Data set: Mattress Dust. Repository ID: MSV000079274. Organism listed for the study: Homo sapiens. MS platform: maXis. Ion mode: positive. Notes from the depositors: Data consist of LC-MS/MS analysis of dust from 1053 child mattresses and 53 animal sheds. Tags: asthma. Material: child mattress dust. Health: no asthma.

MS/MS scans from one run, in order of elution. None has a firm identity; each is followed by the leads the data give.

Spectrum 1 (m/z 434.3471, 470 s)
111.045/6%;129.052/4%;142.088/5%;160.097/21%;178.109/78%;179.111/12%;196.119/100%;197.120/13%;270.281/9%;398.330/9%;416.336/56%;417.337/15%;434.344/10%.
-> Mass differences fit H2O to 416.336. [M+H]+ of C23H47NO6; a weak lead is CCCCCCCCCCCCCCCC(=O)N(C)CC(O)C(O)C(O)C(O)CO or something close to it. Class: Fatty Acyls. (p = 0.65).
Candidates for C23H47NO6 [M+H]+, with the chance of each: CCCCCCCCCCCCCCCC(=O)N(C)CC(O)C(O)C(O)C(O)CO (0.65); something else (0.35)

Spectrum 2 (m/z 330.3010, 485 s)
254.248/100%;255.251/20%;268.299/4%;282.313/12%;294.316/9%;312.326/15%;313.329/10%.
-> Tentative composition C19H40NO3+. (p = 0.74)

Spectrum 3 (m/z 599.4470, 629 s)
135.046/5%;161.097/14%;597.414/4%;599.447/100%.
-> Ion C32H64NaO8+, likely [M+Na]+ of C32H64O8; structure open. Another ion of the same compound would help confirm this. (p = 0.79)

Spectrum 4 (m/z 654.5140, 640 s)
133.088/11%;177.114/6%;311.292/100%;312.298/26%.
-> [M+NH4]+ of C34H68O10; probably CCCCCCCCCCCCCCCCCC(=O)OCCOCCOCCOCCOCCOCCOCCOCCO or a near isomer. Class: Fatty Acyls. (p = 0.73).
Candidates for C34H68O10 [M+NH4]+, with the chance of each: CCCCCCCCCCCCCCCCCC(=O)OCCOCCOCCOCCOCCOCCOCCOCCO (0.73); something else (0.27)
